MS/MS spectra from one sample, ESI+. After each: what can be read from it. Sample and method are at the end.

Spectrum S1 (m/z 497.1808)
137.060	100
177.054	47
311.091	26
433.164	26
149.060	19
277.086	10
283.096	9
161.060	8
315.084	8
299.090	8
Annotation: C27H29O9+; most likely C27H28O9 as [M+H]+. No structure assigned. Estimated probability 0.89. Eluted at 2.6 min.
Peaks: 137.060 = C8H9O2+; 149.060 = C9H9O2+; 161.060 = C10H9O2+; 177.054 = C10H9O3+; 277.086 = C18H13O3+; 283.096 = C17H15O4+; 299.090 = C17H15O5+; 311.091 = C18H15O5+; 433.164 = C26H25O6+ (CH2O2 + H2O lost)

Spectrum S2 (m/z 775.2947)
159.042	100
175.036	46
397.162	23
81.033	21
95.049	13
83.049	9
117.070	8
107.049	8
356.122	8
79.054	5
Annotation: Small ions: 117.070 C9H9+, 107.049 C7H7O+, 95.049 C6H7O+, 83.049 C5H7O+, 81.033 C5H5O+, 79.054 C6H7+. Eluted at 2.6 min.

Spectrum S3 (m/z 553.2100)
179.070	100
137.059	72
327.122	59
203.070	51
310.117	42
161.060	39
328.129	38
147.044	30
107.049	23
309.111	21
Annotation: Small ions: 107.049 C7H7O+. Tentative formulas, best first: C28H33N4O6S+ (100% of fragment height). Eluted at 2.6 min.

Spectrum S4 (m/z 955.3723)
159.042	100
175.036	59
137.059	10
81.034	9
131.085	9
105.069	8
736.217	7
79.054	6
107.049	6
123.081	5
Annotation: Small ions: 131.085 C10H11+, 123.081 C8H11O+, 107.049 C7H7O+, 105.069 C8H9+, 81.034 C5H5O+, 79.054 C6H7+. Eluted at 2.7 min.

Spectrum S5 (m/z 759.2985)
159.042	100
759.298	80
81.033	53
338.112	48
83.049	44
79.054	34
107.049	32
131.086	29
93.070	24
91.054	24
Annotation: C40H48NaO13+; most likely C40H48O13 as [M+Na]+. No structure assigned. Another ion of the same compound would help confirm this. Estimated probability 0.89. Eluted at 2.7 min.
Peaks: 79.054 = C6H7+; 81.033 = C5H5O+; 83.049 = C5H7O+; 91.054 = C7H7+; 93.070 = C7H9+; 107.049 = C7H7O+; 131.086 = C10H11+; 159.042 = C8H8NaO2+; 338.112 = C18H19NaO5+•; 759.298 = precursor

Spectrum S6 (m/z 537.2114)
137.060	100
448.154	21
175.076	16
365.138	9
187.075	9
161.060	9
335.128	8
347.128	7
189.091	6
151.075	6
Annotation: C30H33O9+; most likely C30H32O9 as [M+H]+. No structure assigned. Estimated probability 0.73. Eluted at 2.7 min.
Peaks: 137.060 = C8H9O2+; 151.075 = C9H11O2+; 161.060 = C10H9O2+; 175.076 = C11H11O2+; 187.075 = C12H11O2+; 189.091 = C12H13O2+; 335.128 = C21H19O4+; 347.128 = C22H19O4+; 365.138 = C22H21O5+

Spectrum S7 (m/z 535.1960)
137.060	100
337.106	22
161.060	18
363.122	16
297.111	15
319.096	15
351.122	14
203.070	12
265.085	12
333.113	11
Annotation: Tentatively COc1cc(C2Oc3c(OC)cc(C4Oc5c(OC)cc(C=CC=O)cc5C4CO)cc3C2CO)ccc1O or a related isomer (C30H30O9, [M+H]+). Estimated probability 0.51. Eluted at 2.7 min.
Peaks: 137.060 = C8H9O2+; 161.060 = C10H9O2+; 203.070 = C12H11O3+; 265.085 = C17H13O3+; 297.111 = C18H17O4+; 319.096 = C20H15O4+; 333.113 = C21H17O4+; 337.106 = C20H17O5+; 351.122 = C21H19O5+; 363.122 = C22H19O5+
Candidates for C30H30O9 [M+H]+, with the chance of each: COc1cc(C2Oc3c(OC)cc(C4Oc5c(OC)cc(C=CC=O)cc5C4CO)cc3C2CO)ccc1O 0.43; something else 0.57

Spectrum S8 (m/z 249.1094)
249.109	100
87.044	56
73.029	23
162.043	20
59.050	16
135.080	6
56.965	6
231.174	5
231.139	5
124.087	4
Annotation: Best ion formula, uncertain: C12H18NaO4+. A better scan would help confirm this. Estimated probability 0.75. Eluted at 2.8 min.
Peaks: 59.050 = C3H7O+; 73.029 = C3H5O2+; 87.044 = C4H7O2+; 135.080 = C9H11O+; 249.109 = precursor
Candidates for C12H18O4 [M+Na]+, with the chance of each: 1,3-Butyleneglycol dimethacrylate, C=C(C)C(=O)OCCC(C)OC(=O)C(=C)C 0.18; Dibutyl squarate, CCCCOc1c(OCCCC)c(=O)c1=O 0.07; something else 0.75

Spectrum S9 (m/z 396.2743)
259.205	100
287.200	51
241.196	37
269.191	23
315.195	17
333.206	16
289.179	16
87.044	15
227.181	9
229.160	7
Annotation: Best ion formula, uncertain: C22H38NO5+. A better scan would help confirm this. Estimated probability 0.74. Eluted at 2.8 min.
Peaks: 87.044 = C4H7O2+; 259.205 = C18H27O+; 269.191 = C19H25O+; 287.200 = C19H27O2+; 315.195 = C20H27O3+ (C2H11NO2 lost); 333.206 = C20H29O4+ (C2H9NO lost)

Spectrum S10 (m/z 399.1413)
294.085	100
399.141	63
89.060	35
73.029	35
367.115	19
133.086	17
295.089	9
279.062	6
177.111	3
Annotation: Precursor loses CH4O to 367.115. Small ions: 133.086 C6H13O3+, 89.060 C4H9O2+, 73.029 C3H5O2+. Tentative formulas, best first: C20H24NaO7+ (91% of fragment height). Eluted at 2.8 min.

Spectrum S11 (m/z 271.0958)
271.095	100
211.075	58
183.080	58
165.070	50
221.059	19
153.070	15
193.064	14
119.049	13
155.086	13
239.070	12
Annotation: Tentatively COc1cc(C=Cc2ccc(O)c(C=O)c2)ccc1O or a related isomer (C16H14O4, [M+H]+). Class: Stilbenes. Estimated probability 0.51. Eluted at 2.8 min.
Peaks: 119.049 = C8H7O+; 153.070 = C12H9+; 155.086 = C12H11+; 165.070 = C13H9+; 183.080 = C13H11O+ (C3H4O3 lost); 211.075 = C14H11O2+ (C2H4O2 lost); 221.059 = C15H9O2+ (CH6O2 lost); 239.070 = C15H11O3+ (CH4O lost); 271.095 = precursor
Candidates for C16H14O4 [M+H]+, with the chance of each: COc1cc(C=Cc2ccc(O)c(C=O)c2)ccc1O 0.12; COc1cc(C=Cc2ccc(O)cc2)cc(C=O)c1O (in silico) 0.05; something else 0.83

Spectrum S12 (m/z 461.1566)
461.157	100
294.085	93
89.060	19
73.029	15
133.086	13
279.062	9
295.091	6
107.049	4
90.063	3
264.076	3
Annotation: Best ion formula, uncertain: C25H26NaO7+. Estimated probability 0.51. Eluted at 2.9 min.
Peaks: 73.029 = C3H5O2+; 107.049 = C7H7O+; 279.062 = C15H12NaO4+; 294.085 = C16H15NaO4+•; 461.157 = precursor

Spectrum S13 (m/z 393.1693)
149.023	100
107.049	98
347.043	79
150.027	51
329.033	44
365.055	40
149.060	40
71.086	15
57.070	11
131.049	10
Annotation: Small ions: 107.049 C7H7O+, 71.086 C5H11+, 57.070 C4H9+. Eluted at 2.9 min.

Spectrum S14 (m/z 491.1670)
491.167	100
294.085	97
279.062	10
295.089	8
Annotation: Best ion formula, uncertain: C26H28NaO8+. Another ion of the same compound would help confirm this. Estimated probability 0.58. Eluted at 2.9 min.
Peaks: 279.062 = C15H12NaO4+; 294.085 = C16H15NaO4+•; 491.167 = precursor

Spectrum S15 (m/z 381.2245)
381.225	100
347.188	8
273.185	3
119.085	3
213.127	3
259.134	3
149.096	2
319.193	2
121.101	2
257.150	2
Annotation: Best ion formula, uncertain: C21H33O6+. A better scan would help confirm this. Eluted at 3.0 min.

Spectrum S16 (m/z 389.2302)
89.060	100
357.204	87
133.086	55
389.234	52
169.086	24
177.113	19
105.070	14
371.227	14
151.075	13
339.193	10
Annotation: Small ions: 133.086 C6H13O3+, 105.070 C8H9+, 89.060 C4H9O2+. Eluted at 3.0 min.

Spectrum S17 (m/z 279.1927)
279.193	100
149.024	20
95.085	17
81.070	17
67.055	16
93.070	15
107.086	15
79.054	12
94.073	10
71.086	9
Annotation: Small ions: 95.085 C7H11+, 81.070 C6H9+, 79.054 C6H7+, 71.086 C5H11+, 67.055 C5H7+. Eluted at 3.1 min.

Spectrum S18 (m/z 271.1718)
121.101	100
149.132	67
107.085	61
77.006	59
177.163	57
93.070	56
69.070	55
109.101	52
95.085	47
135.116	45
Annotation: Best ion formula, uncertain: C15H27O2S+. Estimated probability 0.85. Eluted at 3.1 min.
Peaks: 69.070 = C5H9+; 77.006 = C2H5OS+; 93.070 = C7H9+; 95.085 = C7H11+; 107.085 = C8H11+; 109.101 = C8H13+; 121.101 = C9H13+; 135.116 = C10H15+; 149.132 = C11H17+; 177.163 = C13H21+ (C2H6O2S lost)

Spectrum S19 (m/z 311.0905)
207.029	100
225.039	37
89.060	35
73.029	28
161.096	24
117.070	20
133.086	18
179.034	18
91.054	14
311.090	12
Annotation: Best ion formula, uncertain: C18H15O5+. Estimated probability 0.83. Eluted at 3.2 min.
Peaks: 73.029 = C3H5O2+; 91.054 = C7H7+; 117.070 = C9H9+; 179.034 = C9H7O4+; 207.029 = C10H7O5+; 311.090 = precursor

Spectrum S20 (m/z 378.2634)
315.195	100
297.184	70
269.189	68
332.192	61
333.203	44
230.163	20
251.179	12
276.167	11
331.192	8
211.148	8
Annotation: The ion is C22H36NO4+. Eluted at 3.2 min.

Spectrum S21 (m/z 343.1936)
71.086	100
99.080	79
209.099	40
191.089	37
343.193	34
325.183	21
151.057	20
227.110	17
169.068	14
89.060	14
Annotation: Precursor loses H2O to 325.183. Small ions: 99.080 C6H11O+, 89.060 C4H9O2+, 71.086 C5H11+. Tentative formulas, best first: C18H31O4S+ (93% of fragment height). Eluted at 3.2 min.

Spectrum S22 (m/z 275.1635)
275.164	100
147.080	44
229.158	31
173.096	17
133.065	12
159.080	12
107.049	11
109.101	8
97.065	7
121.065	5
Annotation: Tentatively Podocarpic acid, CC1(C(=O)O)CCCC2(C)c3cc(O)ccc3CCC12 (C17H22O3, [M+H]+). Class: Prenol lipids. Estimated probability 0.62. Eluted at 3.2 min.
Peaks: 97.065 = C6H9O+; 107.049 = C7H7O+; 109.101 = C8H13+; 121.065 = C8H9O+; 133.065 = C9H9O+; 147.080 = C10H11O+; 159.080 = C11H11O+; 173.096 = C12H13O+; 229.158 = C16H21O+ (CH2O2 lost); 275.164 = precursor
Candidates for C17H22O3 [M+H]+, with the chance of each: Podocarpic acid, CC1(C(=O)O)CCCC2(C)c3cc(O)ccc3CCC12 0.62; 13-Hydroxy-8,11,13-podocarpatrien-18-oic acid, CC1(C(=O)O)CCCC2(C)c3ccc(O)cc3CCC12 0.09; CC12CCC(=O)C=C1CCC1C2=CCCC1(C)C(=O)O 0.07; something else 0.22

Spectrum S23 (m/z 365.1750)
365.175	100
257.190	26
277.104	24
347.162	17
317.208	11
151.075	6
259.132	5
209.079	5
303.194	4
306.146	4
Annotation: Unknown. Eluted at 3.2 min.

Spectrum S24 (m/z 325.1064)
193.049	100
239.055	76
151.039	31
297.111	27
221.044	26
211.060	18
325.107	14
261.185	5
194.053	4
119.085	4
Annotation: Best ion formula, uncertain: C19H17O5+. Estimated probability 0.89. Eluted at 3.4 min.
Peaks: 119.085 = C9H11+; 151.039 = C8H7O3+; 193.049 = C10H9O4+; 211.060 = C10H11O5+; 221.044 = C11H9O5+; 297.111 = C18H17O4+ (CO lost); 325.107 = precursor

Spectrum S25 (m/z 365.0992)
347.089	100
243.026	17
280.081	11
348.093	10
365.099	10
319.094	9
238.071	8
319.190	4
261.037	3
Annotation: C19H18NaO6+; most likely C19H18O6 as [M+Na]+. No structure assigned. Another ion of the same compound would help confirm this. Estimated probability 0.90. Eluted at 3.4 min.
Peaks: 243.026 = C11H8NaO5+; 319.094 = C18H16NaO4+ (CH2O2 lost); 347.089 = C19H16NaO5+ (H2O lost); 365.099 = precursor

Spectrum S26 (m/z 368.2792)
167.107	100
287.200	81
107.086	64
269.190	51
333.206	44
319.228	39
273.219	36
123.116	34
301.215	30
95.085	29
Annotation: Best ion formula, uncertain: C21H38NO4+. Estimated probability 0.82. Eluted at 3.5 min.
Peaks: 95.085 = C7H11+; 107.086 = C8H11+; 123.116 = C9H15+; 167.107 = C10H15O2+; 269.190 = C19H25O+ (C2H13NO3 lost); 287.200 = C19H27O2+ (C2H11NO2 lost); 301.215 = C20H29O2+ (CH9NO2 lost)

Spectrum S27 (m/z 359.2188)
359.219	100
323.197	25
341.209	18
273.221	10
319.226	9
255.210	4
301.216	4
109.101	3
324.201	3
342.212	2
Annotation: Best ion formula, uncertain: C20H32NaO4+. Estimated probability 0.78. Eluted at 3.5 min.
Peaks: 109.101 = C8H13+; 255.210 = C19H27+; 273.221 = C19H29O+ (CH3NaO3 lost); 301.216 = C20H29O2+ (H3NaO2 lost); 319.226 = C20H31O3+ (HNaO lost); 341.209 = C20H30NaO3+ (H2O lost); 359.219 = precursor
Candidates for C20H32O4 [M+Na]+, with the chance of each: Prostaglandin A1, CCCCCC(O)C=CC1C=CC(=O)C1CCCCCCC(=O)O 0.30; something else 0.70

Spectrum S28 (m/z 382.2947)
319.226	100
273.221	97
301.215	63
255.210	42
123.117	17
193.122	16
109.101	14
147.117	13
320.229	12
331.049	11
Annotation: The ion is C22H40NO4+. A better scan would help confirm this. Estimated probability 0.95. Eluted at 3.5 min.
Peaks: 109.101 = C8H13+; 123.117 = C9H15+; 147.117 = C11H15+; 193.122 = C12H17O2+; 255.210 = C19H27+; 273.221 = C19H29O+; 301.215 = C20H29O2+ (C2H11NO2 lost); 319.226 = C20H31O3+ (C2H9NO lost)

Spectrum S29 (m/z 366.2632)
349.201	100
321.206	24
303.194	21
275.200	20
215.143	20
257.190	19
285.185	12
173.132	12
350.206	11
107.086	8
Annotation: Best ion formula, uncertain: C21H36NO4+. Much of the strong signal is not assigned to this ion. Eluted at 3.6 min.

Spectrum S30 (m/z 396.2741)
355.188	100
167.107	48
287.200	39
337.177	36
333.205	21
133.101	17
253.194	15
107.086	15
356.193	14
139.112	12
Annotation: Best ion formula, uncertain: C22H38NO5+. Estimated probability 0.68. Eluted at 3.6 min.
Peaks: 107.086 = C8H11+; 133.101 = C10H13+; 139.112 = C9H15O+; 167.107 = C10H15O2+; 253.194 = C19H25+; 287.200 = C19H27O2+; 333.205 = C20H29O4+ (C2H9NO lost)

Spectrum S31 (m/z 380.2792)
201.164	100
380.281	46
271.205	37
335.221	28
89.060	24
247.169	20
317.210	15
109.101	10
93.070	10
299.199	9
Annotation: Best ion formula, uncertain: C22H38NO4+. A better scan would help confirm this. Estimated probability 0.87. Eluted at 3.8 min.
Peaks: 93.070 = C7H9+; 109.101 = C8H13+; 201.164 = C15H21+; 247.169 = C16H23O2+; 271.205 = C19H27O+; 317.210 = C20H29O3+ (C2H9NO lost); 335.221 = C20H31O4+ (C2H7N lost); 380.281 = precursor

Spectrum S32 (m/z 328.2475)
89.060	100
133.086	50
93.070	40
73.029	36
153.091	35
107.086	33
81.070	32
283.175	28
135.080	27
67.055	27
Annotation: C18H34NO4+; most likely C18H30O4 as [M+NH4]+. No structure assigned. Estimated probability 0.89. Eluted at 3.8 min.
Peaks: 67.055 = C5H7+; 73.029 = C3H5O2+; 81.070 = C6H9+; 93.070 = C7H9+; 107.086 = C8H11+; 135.080 = C9H11O+; 153.091 = C9H13O2+

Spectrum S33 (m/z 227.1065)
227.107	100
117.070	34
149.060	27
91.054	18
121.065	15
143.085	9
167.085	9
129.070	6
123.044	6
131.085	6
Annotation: Tentatively Pinosylvin methyl ether, COc1cc(O)cc(C=Cc2ccccc2)c1 (C15H14O2, [M+H]+). Class: Stilbenes. Estimated probability 0.65. Eluted at 3.8 min.
Peaks: 91.054 = C7H7+; 117.070 = C9H9+; 121.065 = C8H9O+; 123.044 = C7H7O2+; 129.070 = C10H9+ (C5H6O2 lost); 131.085 = C10H11+ (C5H4O2 lost); 143.085 = C11H11+ (C4H4O2 lost); 149.060 = C9H9O2+ (C6H6 lost); 167.085 = C13H11+ (C2H4O2 lost); 227.107 = precursor
Candidates for C15H14O2 [M+H]+, with the chance of each: Pinosylvin methyl ether, COc1cc(O)cc(C=Cc2ccccc2)c1 0.65; C=C1C(OC)=CC(=O)C1C=Cc1ccccc1 0.04; 5-methoxy-2-[(E)-2-phenylethenyl]phenol, COc1ccc(C=Cc2ccccc2)c(O)c1 0.03; something else 0.28

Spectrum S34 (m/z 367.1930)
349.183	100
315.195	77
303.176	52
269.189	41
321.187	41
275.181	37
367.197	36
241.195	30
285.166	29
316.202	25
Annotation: Best ion formula, uncertain: C20H31O4S+. Estimated probability 0.83. Eluted at 3.8 min.
Peaks: 241.195 = C18H25+; 269.189 = C19H25O+ (CH6O3S lost); 285.166 = C19H25S+ (CH6O4 lost); 315.195 = C20H27O3+ (H4OS lost); 321.187 = C19H29O2S+ (CH2O2 lost); 349.183 = C20H29O3S+ (H2O lost); 367.197 = precursor

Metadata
Source given for the study: environmental samples
MS platform: Q Exactive
Preparation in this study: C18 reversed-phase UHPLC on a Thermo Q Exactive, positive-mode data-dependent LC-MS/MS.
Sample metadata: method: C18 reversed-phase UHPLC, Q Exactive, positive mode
Dataset: EMP 500 Metabolomics
MassIVE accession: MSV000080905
